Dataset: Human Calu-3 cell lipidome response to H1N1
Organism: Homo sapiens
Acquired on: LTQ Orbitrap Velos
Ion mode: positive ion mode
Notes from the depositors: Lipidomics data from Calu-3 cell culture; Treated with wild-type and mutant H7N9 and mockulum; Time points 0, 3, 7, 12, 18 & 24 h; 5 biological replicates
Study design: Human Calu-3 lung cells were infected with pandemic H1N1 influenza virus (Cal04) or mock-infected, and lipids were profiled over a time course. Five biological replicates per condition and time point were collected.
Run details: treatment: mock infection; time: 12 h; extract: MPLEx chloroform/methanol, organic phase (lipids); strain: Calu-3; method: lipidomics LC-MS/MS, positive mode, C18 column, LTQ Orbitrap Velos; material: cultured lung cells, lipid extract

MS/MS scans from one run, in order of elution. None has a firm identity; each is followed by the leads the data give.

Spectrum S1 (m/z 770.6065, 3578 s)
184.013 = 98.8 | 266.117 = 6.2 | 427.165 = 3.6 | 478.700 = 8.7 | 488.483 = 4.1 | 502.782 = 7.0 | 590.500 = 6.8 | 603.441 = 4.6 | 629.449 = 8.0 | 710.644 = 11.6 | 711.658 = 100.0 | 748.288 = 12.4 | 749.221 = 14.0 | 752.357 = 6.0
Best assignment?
Tentative composition C44H85NO7P+.

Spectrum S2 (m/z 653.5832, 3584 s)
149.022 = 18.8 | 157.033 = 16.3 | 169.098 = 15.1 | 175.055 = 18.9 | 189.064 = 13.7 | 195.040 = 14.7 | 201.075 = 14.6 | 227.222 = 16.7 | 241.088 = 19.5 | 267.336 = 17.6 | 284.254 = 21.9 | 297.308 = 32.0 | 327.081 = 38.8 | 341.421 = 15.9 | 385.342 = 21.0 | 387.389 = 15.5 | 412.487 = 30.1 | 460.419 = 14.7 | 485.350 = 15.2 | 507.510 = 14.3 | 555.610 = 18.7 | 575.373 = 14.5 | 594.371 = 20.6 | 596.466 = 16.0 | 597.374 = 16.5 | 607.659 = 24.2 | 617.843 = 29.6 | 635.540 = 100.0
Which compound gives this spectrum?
Tentative composition C39H77N2O5+. Another ion of the same compound would help confirm this.

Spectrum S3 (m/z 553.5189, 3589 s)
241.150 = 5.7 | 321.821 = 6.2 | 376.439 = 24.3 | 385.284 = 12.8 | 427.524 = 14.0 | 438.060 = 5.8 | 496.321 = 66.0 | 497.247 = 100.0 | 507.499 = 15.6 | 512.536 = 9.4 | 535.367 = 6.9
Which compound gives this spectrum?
Tentative composition C35H69O4+. This scan alone may not settle the call. Much of the strong signal is not assigned to this ion.
